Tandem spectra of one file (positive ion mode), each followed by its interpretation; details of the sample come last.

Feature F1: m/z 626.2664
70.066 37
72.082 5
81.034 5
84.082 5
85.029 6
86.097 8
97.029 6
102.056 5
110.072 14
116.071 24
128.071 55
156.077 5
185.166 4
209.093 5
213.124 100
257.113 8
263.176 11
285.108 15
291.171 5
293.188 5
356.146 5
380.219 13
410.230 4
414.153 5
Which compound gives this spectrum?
By mass alone: 156.077 C6H10N3O2+, 128.071 C6H10NO2+, 116.071 C5H10NO2+, 110.072 C5H8N3+, 97.029 C5H5O2+, 86.097 C5H12N+, 85.029 C4H5O2+, 84.082 C5H10N+, 70.066 C4H8N+. Possible markers: 70.066 (proline immonium). No confident formula. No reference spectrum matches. Retention 364 s.

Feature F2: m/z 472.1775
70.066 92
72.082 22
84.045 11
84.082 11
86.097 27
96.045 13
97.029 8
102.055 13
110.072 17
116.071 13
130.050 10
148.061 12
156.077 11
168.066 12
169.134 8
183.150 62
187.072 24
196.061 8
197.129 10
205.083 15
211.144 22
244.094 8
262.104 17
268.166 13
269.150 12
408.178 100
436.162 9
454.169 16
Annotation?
Precursor loses H2O to 454.169. By mass alone: 168.066 C8H10NO3+, 156.077 C6H10N3O2+, 130.050 C5H8NO3+, 116.071 C5H10NO2+, 110.072 C5H8N3+, 102.055 C4H8NO2+, 97.029 C5H5O2+, 96.045 C5H6NO+, 86.097 C5H12N+, 84.082 C5H10N+, 84.045 C4H6NO+, 72.082 C4H10N+, 70.066 C4H8N+. Possible markers: 110.072 (histidine immonium), 86.097 (leucine or isoleucine immonium), 70.066 (proline immonium). No confident formula. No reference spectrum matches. Retention 364 s.

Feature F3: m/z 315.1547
70.066 49 C4H8N+
72.082 21 C4H10N+
81.034 17 C5H5O+
86.097 60 C5H12N+
97.029 20 C5H5O2+
108.045 22 C6H6NO+
110.072 19
116.071 63 C5H10NO2+ (loss of C9H13NO4)
136.076 19 C8H10NO+ (loss of C6H13NO5)
140.071 19 C7H10NO2+ (loss of C7H13NO4)
154.087 24 C8H12NO2+ (loss of C6H11NO4)
170.082 25 C8H12NO3+ (loss of C6H11NO3)
173.129 17 C8H17N2O2+ (loss of C6H6O4)
175.120 15
183.093 21 C12H11N2+ (loss of C2H12O6)
183.114 38 C9H15N2O2+ (loss of C5H8O4)
198.093 15 C13H12NO+ (loss of CH11NO5)
203.103 23 C8H15N2O4+ (loss of C6H8O2)
210.114 17 C11H16NO3+ (loss of C3H7NO3)
219.113 16
221.129 78 C12H17N2O2+ (loss of C2H6O4)
225.160 20 C12H21N2O2+ (loss of C2H2O4)
229.119 26 C10H17N2O4+ (loss of C4H6O2)
237.124 26 C12H17N2O3+ (loss of C2H6O3)
267.135 91 C13H19N2O4+ (loss of CH4O2)
279.135 26 C14H19N2O4+ (loss of 2 H2O)
297.153 31
315.156 100 precursor
Identity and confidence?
Tentative composition C14H23N2O6+. A better scan would help confirm this. Retention 364 s.

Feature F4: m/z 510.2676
70.066 16 C4H8N+
72.082 67 C4H10N+
86.097 10 C5H12N+
110.072 34 C5H8N3+
116.071 5 C5H10NO2+
156.077 100 C6H10N3O2+
157.061 8 C6H9N2O3+
228.135 22 C10H18N3O3+
237.136 5 C11H17N4O2+
255.145 17
256.130 48 C11H18N3O4+
Annotation?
Ion C22H36N7O7+, likely [M+H]+ of C22H35N7O7; structure open. Retention 364 s.

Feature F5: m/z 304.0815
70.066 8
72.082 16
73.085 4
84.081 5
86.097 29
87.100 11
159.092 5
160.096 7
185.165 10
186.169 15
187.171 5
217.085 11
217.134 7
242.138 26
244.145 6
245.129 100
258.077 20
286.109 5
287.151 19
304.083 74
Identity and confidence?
Precursor loses CH2O2 to 258.077. By mass alone: 86.097 C5H12N+, 84.081 C5H10N+, 72.082 C4H10N+, 70.066 C4H8N+. Possible markers: 86.097 (leucine or isoleucine immonium). No confident formula. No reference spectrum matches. Retention 364 s.

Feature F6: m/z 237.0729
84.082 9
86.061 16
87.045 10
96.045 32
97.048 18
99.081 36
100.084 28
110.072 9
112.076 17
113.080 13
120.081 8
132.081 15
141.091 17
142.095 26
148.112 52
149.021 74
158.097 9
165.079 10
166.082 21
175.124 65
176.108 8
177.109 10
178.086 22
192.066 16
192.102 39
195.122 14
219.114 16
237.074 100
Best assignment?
By mass alone: 141.091 C8H13O2+, 110.072 C5H8N3+, 99.081 C6H11O+, 87.045 C4H7O2+. No confident formula. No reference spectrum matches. Retention 364 s.

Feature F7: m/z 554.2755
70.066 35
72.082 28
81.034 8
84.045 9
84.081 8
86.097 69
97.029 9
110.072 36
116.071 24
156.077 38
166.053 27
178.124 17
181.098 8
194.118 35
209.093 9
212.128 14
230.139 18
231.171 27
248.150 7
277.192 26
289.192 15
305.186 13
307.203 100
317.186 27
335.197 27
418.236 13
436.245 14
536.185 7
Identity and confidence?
By mass alone: 156.077 C6H10N3O2+, 116.071 C5H10NO2+, 110.072 C5H8N3+, 97.029 C5H5O2+, 86.097 C5H12N+, 84.081 C5H10N+, 84.045 C4H6NO+, 81.034 C5H5O+, 72.082 C4H10N+, 70.066 C4H8N+. Possible markers: 110.072 (histidine immonium), 86.097 (leucine or isoleucine immonium), 70.066 (proline immonium). No confident formula. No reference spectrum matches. Retention 364 s.

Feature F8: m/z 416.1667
70.066 48 C4H8N+
72.082 5 C4H10N+
86.097 7 C5H12N+
98.061 4 C5H8NO+
110.072 4 C5H8N3+
112.076 29 C6H10NO+
126.056 6 C6H8NO2+
128.071 29 C6H10NO2+
140.071 35 C7H10NO2+
144.102 54 C7H14NO2+
148.061 4 C5H10NO4+
156.078 6 C6H10N3O2+
241.156 8 C12H21N2O3+ (loss of C5H5NO6)
245.114 100 C10H17N2O5+ (loss of C7H9NO4)
398.197 5
What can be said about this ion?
Tentative composition C17H26N3O9+. Retention 365 s.

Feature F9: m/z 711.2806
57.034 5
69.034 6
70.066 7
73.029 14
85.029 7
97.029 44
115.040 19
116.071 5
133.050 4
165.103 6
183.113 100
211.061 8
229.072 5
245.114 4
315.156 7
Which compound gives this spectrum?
By mass alone: 165.103 C9H13N2O+, 116.071 C5H10NO2+, 115.040 C5H7O3+, 97.029 C5H5O2+, 85.029 C4H5O2+, 73.029 C3H5O2+, 70.066 C4H8N+, 69.034 C4H5O+. Candidate ion formulas, none certain: C29H47N2O18+ 0.27. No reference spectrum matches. Retention 365 s.

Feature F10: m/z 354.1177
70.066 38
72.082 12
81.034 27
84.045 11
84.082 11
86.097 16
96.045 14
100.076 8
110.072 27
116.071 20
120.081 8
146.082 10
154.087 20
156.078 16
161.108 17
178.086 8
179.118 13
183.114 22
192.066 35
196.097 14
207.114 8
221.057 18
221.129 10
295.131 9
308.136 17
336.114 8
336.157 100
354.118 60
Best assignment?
Composition C16H20NO8+; not identified further. A better scan would help confirm this. Retention 365 s.

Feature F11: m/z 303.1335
72.082 26 C4H10N+
73.085 9
86.097 52 C5H12N+
87.100 25
111.045 6 C6H7O2+ (loss of C10H12N2O2)
159.092 35 C10H11N2+ (loss of C6H8O4)
160.099 4
185.165 23
186.169 49
193.069 4
204.143 5
214.164 6
241.134 89 C15H17N2O+ (loss of CH2O3)
242.137 4
245.129 15 C14H17N2O2+ (loss of C2H2O2)
258.077 4 C14H12NO4+ (loss of C2H7N)
285.123 5
303.135 100 precursor
Annotation?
Tentative composition C16H19N2O4+. Retention 365 s.

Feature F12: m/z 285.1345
70.066 1 C4H8N+
72.082 1 C4H10N+
110.072 28 C5H8N3+ (loss of C10H9NO2)
120.081 6 C8H10N+ (loss of C7H7N3O2)
138.067 2 C6H8N3O+ (loss of C9H9NO)
166.062 16 C7H8N3O2+ (loss of C8H9N)
183.113 3
212.119 18 C13H14N3+ (loss of C2H3NO2)
240.113 2
257.140 22 C14H17N4O+ (loss of CO)
267.144 6
268.109 9 C15H14N3O2+ (loss of NH3)
285.136 100 precursor
What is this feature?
Tentatively CYCLO(-HIS-PHE), O=C1NC(Cc2cnc[nH]2)C(=O)NC1Cc1ccccc1 or a related isomer (C15H16N4O2, [M+H]+). Class: Carboxylic acids and derivatives. Retention 365 s.
Structure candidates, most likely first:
CYCLO(-HIS-PHE), O=C1NC(Cc2cnc[nH]2)C(=O)NC1Cc1ccccc1 as [M+H]+ 63%
Phe-his, NC(Cc1ccccc1)C(=O)NC(Cc1cnc[nH]1)C(=O)O as [M+H-H2O]+ 7%
none of these 30%

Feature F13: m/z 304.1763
70.066 5 C4H8N+
72.082 5 C4H10N+
86.097 10 C5H12N+
160.096 4
217.085 11 C11H11N3O2+•
217.134 7 C13H17N2O+ (loss of C2H5N3O)
242.138 15
244.145 6 C14H18N3O+ (loss of CH4N2O)
245.129 100 C14H17N2O2+ (loss of CH5N3)
246.132 5
258.077 9
287.151 19 C15H19N4O2+ (loss of NH3)
304.177 88 precursor
What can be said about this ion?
Tentative composition C15H22N5O2+. Retention 365 s.

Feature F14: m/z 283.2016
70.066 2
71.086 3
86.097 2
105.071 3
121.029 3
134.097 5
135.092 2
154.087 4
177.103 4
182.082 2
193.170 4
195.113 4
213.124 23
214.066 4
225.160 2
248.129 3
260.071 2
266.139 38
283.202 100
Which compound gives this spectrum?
Tentative composition C15H27N2O3+. This spectrum alone may not be enough to confirm it. Retention 365 s.

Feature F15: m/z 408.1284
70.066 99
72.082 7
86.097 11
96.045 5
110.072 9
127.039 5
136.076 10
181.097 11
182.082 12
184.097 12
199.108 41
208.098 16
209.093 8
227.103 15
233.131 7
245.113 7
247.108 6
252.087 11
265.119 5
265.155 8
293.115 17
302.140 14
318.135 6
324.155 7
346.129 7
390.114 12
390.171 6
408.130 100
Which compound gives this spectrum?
By mass alone: 136.076 C8H10NO+, 127.039 C6H7O3+, 110.072 C5H8N3+, 96.045 C5H6NO+, 86.097 C5H12N+, 72.082 C4H10N+, 70.066 C4H8N+. Possible markers: 70.066 (proline immonium). No confident formula. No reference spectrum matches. Retention 365 s.

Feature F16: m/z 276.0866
70.066 4 C4H8N+
72.082 2
81.034 18 C5H5O+ (loss of C9H9NO4)
86.097 7
112.040 5 C5H6NO2+ (loss of C9H8O3)
127.040 2 C6H7O3+ (loss of C8H7NO2)
132.102 3
143.058 4
152.071 3 C8H10NO2+ (loss of C6H4O3)
165.055 3 C9H9O3+ (loss of C5H5NO2)
180.066 2 C9H10NO3+ (loss of C5H4O2)
194.082 3 C10H12NO3+ (loss of C4H2O2)
212.128 3
214.087 2 C13H12NO2+ (loss of CH2O3)
217.073 3
230.083 3 C13H12NO3+ (loss of CH2O2)
230.140 15
231.150 2
240.067 2 C14H10NO3+ (loss of 2 H2O)
248.151 2
258.077 43 C14H12NO4+ (loss of H2O)
258.111 3
258.139 7
259.080 2
276.088 100 precursor
Annotation?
Ion C14H14NO5+, likely [M+H]+ of C14H13NO5; structure open. Retention 366 s.

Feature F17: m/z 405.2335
70.066 25 C4H8N+
72.082 13 C4H10N+
74.061 5 C3H8NO+
81.034 7 C5H5O+
84.045 6 C4H6NO+
84.082 8 C5H10N+
86.097 100 C5H12N+
97.029 9 C5H5O2+
110.072 13 C5H8N3+
111.045 5 C6H7O2+
116.071 7 C5H10NO2+
130.087 14 C6H12NO2+
144.103 7 C7H14NO2+
150.092 4 C9H12NO+
157.098 5 C7H13N2O2+
175.108 16 C7H15N2O3+
177.055 7 C10H9O3+
185.093 19 C8H13N2O3+
187.145 8 C9H19N2O2+
203.104 17 C8H15N2O4+
203.139 20 C9H19N2O3+
215.140 5 C10H19N2O3+ (loss of C7H14N2O4)
216.124 16 C10H18NO4+ (loss of C7H15N3O3)
226.156 6 C11H20N3O2+ (loss of C6H13NO5)
243.077 7
244.120 8 C11H18NO5+ (loss of C6H15N3O2)
321.205 6
387.172 7
Best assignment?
Tentative composition C17H33N4O7+. Retention 366 s.

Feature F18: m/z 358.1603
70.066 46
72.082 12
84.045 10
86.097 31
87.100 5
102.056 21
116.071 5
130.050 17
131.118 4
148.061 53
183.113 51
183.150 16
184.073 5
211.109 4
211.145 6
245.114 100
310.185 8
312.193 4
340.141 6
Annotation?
By mass alone: 130.050 C5H8NO3+, 102.056 C4H8NO2+, 86.097 C5H12N+, 84.045 C4H6NO+, 72.082 C4H10N+, 70.066 C4H8N+. Possible markers: 70.066 (proline immonium). Candidate ion formulas, none certain: C15H24N3O7+ 0.48. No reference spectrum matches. Retention 366 s.

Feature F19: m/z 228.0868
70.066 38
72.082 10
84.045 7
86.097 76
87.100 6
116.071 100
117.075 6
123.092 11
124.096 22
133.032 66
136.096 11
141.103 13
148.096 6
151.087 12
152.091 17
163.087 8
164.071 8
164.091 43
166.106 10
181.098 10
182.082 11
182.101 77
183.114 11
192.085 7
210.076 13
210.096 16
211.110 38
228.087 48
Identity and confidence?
Tentative composition C10H14NO5+. Retention 366 s.

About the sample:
Source given for the study: cereal vinegar sediment (food)
Acquired on: Q Exactive HF-X
Material: cereal vinegar sediment
Extract: 80% methanol
Method: positive mode, HSS T3, Q Exactive HF-X
Title: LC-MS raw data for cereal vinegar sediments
Tags: cereal vinegar sediment, LC-MS
